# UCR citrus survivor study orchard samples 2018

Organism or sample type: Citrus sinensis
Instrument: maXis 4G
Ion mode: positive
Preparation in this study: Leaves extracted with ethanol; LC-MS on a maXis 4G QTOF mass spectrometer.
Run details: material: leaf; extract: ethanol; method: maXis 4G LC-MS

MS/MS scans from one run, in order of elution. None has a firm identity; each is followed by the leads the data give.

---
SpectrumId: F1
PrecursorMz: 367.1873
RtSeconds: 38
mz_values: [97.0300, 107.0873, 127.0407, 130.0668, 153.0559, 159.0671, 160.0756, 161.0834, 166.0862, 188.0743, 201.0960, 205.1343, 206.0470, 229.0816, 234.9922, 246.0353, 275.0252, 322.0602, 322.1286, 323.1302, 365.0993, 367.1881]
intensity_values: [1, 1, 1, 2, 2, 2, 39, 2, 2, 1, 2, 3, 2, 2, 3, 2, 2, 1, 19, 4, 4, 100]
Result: Ion formula probably C18H27N2O6+. A better scan would help confirm this.
Candidates for C18H26N2O6 [M+H]+, with the chance of each: CN(C)CCc1c[nH]c2cccc(OC3(CO)OC(CO)C(O)C3O)c12: 0.06; CN(C)CCc1c[nH]c2ccc(OC3OC(CO)C(O)C(O)C3O)cc12: 0.05; none of these: 0.89
Peak formulas, by exact mass: m/z 160.0756 C10H10NO+; m/z 166.0862 C9H12NO2+; m/z 205.1343 C12H17N2O+; m/z 322.1286 C16H20NO6+ (loss of C2H7N); m/z 367.1881 precursor

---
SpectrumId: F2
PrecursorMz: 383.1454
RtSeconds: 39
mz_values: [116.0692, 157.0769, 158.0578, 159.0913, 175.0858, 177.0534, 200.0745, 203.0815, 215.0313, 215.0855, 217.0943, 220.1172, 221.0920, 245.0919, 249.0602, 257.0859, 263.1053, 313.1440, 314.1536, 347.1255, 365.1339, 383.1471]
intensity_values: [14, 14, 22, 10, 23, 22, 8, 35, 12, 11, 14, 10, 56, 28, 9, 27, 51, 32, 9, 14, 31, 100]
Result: Ion C17H23N2O8+, likely [M+H]+ of C17H22N2O8; structure open.
Peak formulas, by exact mass: m/z 157.0769 C10H9N2+; m/z 159.0913 C10H11N2+; m/z 175.0858 C10H11N2O+; m/z 203.0815 C11H11N2O2+; m/z 220.1172 C9H18NO5+; m/z 221.0920 C11H13N2O3+; m/z 245.0919 C13H13N2O3+; m/z 249.0602 C9H13O8+; m/z 365.1339 C17H21N2O7+ (loss of H2O); m/z 383.1471 precursor

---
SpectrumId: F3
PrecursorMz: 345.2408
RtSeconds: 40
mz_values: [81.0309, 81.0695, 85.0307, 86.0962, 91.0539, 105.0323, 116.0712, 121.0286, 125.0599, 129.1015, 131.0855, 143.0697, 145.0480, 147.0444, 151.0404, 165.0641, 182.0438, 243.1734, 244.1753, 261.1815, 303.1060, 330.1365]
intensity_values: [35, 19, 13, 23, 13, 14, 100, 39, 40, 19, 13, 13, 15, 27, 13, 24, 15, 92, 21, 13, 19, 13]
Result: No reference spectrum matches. No formula scored well. Fragments with one fitting formula: 131.0855 C10H11+, 125.0599 C7H9O2+, 91.0539 C7H7+, 86.0962 C5H12N+, 81.0695 C6H9+. Often a marker: 86.0962 (leucine or isoleucine immonium); isomers are possible.

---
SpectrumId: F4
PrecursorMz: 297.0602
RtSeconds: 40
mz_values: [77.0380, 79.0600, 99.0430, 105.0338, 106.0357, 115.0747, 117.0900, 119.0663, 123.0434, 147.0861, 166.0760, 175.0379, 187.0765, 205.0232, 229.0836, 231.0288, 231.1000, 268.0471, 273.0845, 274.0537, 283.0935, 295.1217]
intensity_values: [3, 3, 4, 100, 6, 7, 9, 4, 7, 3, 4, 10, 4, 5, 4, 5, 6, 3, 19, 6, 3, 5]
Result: Ion formula probably C13H13O8+.
Peak formulas, by exact mass: m/z 105.0338 C7H5O+; m/z 123.0434 C7H7O2+; m/z 231.0288 C12H7O5+ (loss of CH6O3)

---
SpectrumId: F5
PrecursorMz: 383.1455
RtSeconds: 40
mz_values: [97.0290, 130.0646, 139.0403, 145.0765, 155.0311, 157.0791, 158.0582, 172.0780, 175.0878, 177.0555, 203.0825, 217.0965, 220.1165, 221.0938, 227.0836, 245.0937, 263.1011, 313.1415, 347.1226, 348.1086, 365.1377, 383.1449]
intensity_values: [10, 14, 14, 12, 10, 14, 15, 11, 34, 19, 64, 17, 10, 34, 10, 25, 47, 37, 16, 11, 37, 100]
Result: Ion formula probably C17H23N2O8+. A better scan would help confirm this.

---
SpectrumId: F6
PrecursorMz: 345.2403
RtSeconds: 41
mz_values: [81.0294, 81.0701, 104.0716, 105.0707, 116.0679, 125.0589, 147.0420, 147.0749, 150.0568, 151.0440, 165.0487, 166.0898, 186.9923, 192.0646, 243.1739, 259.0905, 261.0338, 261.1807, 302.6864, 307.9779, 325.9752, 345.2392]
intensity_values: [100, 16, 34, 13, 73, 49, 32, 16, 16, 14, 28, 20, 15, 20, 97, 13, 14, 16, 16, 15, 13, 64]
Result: Ion formula probably C20H34NaO3+. A better scan would help confirm this. Some main peaks are unassigned, so the spectrum may be mixed.

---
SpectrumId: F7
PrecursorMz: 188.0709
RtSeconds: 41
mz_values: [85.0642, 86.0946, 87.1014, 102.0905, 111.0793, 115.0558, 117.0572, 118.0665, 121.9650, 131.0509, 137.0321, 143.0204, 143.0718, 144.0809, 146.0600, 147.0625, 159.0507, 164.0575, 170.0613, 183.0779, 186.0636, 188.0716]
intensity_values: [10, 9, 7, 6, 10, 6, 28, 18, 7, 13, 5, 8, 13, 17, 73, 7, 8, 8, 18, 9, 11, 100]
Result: Ion formula C11H10NO2+; adduct and structure open.

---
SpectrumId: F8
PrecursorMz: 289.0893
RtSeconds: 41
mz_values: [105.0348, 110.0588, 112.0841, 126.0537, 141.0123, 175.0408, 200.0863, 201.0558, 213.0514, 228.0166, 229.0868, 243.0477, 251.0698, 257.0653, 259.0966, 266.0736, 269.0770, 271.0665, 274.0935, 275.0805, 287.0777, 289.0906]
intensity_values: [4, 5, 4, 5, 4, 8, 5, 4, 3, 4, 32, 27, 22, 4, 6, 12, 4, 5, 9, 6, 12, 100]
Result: Ion formula C10H18NaO8+; adduct and structure open. A better scan would help confirm this.

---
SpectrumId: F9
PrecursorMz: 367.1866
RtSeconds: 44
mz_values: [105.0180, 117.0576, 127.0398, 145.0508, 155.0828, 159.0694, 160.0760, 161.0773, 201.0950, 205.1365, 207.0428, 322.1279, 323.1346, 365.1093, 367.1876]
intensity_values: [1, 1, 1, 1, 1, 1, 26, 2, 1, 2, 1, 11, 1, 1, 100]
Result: Tentatively CN(C)CCc1c[nH]c2ccc(OC3OC(CO)C(O)C(O)C3O)cc12 or a related isomer (C18H26N2O6, [M+H]+).
Candidates for C18H26N2O6 [M+H]+, with the chance of each: CN(C)CCc1c[nH]c2ccc(OC3OC(CO)C(O)C(O)C3O)cc12: 0.54; CN(C)CCc1c[nH]c2cc(OC3OC(CO)C(O)C(O)C3O)ccc12: 0.18; none of these: 0.28
Peak formulas, by exact mass: m/z 160.0760 C10H10NO+; m/z 322.1279 C16H20NO6+ (loss of C2H7N); m/z 367.1876 precursor

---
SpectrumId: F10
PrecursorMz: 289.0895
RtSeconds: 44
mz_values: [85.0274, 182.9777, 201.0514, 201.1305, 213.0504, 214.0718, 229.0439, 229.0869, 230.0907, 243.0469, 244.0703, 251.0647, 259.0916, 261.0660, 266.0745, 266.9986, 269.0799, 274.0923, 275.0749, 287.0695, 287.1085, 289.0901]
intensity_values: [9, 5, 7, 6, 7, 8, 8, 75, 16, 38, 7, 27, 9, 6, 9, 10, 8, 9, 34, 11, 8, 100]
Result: Ion formula C10H18NaO8+; adduct and structure open. A better scan would help confirm this.

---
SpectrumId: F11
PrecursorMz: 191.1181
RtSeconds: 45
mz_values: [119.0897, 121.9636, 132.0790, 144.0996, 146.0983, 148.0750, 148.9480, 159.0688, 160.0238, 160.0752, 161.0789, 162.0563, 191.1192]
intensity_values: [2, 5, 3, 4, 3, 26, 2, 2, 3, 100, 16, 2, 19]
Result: Ion C11H15N2O+, likely [M+H]+ of C11H14N2O; structure open. Likely class: Indoles and derivatives. A better scan would help confirm this.
Candidates for C11H14N2O [M+H]+, with the chance of each: N-Methylserotonin, CNCCc1c[nH]c2ccc(O)cc12: 0.29; Norpsilocin, CNCCc1c[nH]c2cccc(O)c12: 0.20; none of these: 0.51
Peak formulas, by exact mass: m/z 148.0750 C9H10NO+ (loss of C2H5N); m/z 160.0752 C10H10NO+ (loss of CH5N); m/z 191.1192 precursor

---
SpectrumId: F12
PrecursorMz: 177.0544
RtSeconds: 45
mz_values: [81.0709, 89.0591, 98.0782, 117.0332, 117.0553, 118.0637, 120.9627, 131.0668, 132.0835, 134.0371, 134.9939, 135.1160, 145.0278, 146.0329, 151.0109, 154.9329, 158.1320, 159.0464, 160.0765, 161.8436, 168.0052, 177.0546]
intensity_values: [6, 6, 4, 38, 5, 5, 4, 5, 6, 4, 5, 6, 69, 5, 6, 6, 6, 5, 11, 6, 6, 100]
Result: Ion C10H9O3+, likely [M+H]+ of C10H8O3; structure open.
Peak formulas, by exact mass: m/z 117.0332 C8H5O+ (loss of C2H4O2); m/z 145.0278 C9H5O2+ (loss of CH4O); m/z 177.0546 precursor

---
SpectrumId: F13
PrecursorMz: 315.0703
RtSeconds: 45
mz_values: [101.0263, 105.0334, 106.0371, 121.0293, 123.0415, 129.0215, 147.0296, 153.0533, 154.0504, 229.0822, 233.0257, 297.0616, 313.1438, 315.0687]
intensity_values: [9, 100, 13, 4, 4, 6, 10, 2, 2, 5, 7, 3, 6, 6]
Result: Ion formula probably C13H15O9+. Another ion of the same compound would help confirm this.
Peak formulas, by exact mass: m/z 105.0334 C7H5O+; m/z 121.0293 C7H5O2+; m/z 147.0296 C5H7O5+; m/z 315.0687 precursor

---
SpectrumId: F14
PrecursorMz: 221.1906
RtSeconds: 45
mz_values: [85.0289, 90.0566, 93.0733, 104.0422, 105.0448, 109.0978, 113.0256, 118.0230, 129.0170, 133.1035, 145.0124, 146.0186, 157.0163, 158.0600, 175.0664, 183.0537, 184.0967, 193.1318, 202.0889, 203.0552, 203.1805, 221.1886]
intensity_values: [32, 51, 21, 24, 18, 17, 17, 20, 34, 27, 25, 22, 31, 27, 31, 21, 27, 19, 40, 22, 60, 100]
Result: Ion formula C15H25O+; adduct and structure open. A better scan would help confirm this. Some main peaks are unassigned, so the spectrum may be mixed.

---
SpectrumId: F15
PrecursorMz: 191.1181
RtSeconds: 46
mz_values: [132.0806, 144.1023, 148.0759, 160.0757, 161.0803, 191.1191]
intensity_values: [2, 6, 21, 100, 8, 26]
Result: Ion C11H15N2O+, likely [M+H]+ of C11H14N2O; structure open. A better scan would help confirm this.
Candidates for C11H14N2O [M+H]+, with the chance of each: N-Methylserotonin, CNCCc1c[nH]c2ccc(O)cc12: 0.30; Norpsilocin, CNCCc1c[nH]c2cccc(O)c12: 0.17; none of these: 0.53
Peak formulas, by exact mass: m/z 148.0759 C9H10NO+ (loss of C2H5N); m/z 160.0757 C10H10NO+ (loss of CH5N); m/z 191.1191 precursor

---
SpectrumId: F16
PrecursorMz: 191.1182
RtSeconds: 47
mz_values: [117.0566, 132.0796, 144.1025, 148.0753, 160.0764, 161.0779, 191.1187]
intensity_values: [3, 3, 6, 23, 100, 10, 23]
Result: Ion C11H15N2O+, likely [M+H]+ of C11H14N2O; structure open. A better scan would help confirm this.
Candidates for C11H14N2O [M+H]+, with the chance of each: N-Methylserotonin, CNCCc1c[nH]c2ccc(O)cc12: 0.30; Norpsilocin, CNCCc1c[nH]c2cccc(O)c12: 0.17; none of these: 0.53
Peak formulas, by exact mass: m/z 148.0753 C9H10NO+ (loss of C2H5N); m/z 160.0764 C10H10NO+ (loss of CH5N); m/z 191.1187 precursor

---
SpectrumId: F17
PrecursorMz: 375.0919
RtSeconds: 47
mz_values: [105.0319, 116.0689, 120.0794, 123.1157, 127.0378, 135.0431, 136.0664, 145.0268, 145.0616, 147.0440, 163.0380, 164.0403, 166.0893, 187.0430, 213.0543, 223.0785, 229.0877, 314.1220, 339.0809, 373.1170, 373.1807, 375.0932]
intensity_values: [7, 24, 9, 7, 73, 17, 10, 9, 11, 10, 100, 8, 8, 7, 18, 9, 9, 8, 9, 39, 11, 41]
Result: Ion formula probably C15H19O11+. A better scan would help confirm this.

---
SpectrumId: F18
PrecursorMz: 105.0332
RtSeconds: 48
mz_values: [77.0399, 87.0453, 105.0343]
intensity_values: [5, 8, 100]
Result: Ion formula C7H5O+; adduct and structure open. A better scan would help confirm this.

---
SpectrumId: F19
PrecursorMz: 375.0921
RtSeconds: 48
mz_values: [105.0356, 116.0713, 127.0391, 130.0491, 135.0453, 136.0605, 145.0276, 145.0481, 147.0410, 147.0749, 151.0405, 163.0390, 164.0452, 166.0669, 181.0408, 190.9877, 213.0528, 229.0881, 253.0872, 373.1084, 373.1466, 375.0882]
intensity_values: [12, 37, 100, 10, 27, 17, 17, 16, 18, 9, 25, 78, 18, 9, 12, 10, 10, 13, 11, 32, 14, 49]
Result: Ion formula probably C15H19O11+. A better scan would help confirm this.

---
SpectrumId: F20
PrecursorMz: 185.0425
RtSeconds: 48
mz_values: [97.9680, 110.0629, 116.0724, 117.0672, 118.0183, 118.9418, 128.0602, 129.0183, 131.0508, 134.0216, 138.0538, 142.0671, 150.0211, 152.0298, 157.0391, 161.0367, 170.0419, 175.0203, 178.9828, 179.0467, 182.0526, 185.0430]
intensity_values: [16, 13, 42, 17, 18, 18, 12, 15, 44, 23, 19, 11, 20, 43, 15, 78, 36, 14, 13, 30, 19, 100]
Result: Ion formula probably C6H10NaO5+. Possibly formed in the source. Some main peaks are unassigned, so the spectrum may be mixed.

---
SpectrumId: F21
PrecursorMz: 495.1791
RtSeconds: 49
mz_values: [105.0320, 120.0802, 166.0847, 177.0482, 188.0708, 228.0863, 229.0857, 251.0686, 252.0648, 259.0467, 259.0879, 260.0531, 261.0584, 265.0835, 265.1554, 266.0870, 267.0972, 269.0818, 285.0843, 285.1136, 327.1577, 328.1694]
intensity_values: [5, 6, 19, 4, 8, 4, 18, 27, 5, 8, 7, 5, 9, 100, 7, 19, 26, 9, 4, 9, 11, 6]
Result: Ion formula probably C29H28NaO6+.
Peak formulas, by exact mass: m/z 105.0320 C5H6NaO+; m/z 229.0857 C14H13O3+; m/z 251.0686 C14H12NaO3+; m/z 265.0835 C15H14NaO3+; m/z 265.1554 C17H22NaO+

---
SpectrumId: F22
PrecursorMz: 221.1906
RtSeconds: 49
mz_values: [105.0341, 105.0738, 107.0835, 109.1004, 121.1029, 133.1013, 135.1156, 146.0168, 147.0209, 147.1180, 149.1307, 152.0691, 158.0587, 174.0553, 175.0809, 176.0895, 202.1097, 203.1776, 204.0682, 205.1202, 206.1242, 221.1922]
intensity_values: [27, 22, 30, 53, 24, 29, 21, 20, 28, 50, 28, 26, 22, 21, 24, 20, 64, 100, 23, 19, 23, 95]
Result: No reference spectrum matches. No formula scored well. Fragments with one fitting formula: 133.1013 C10H13+.
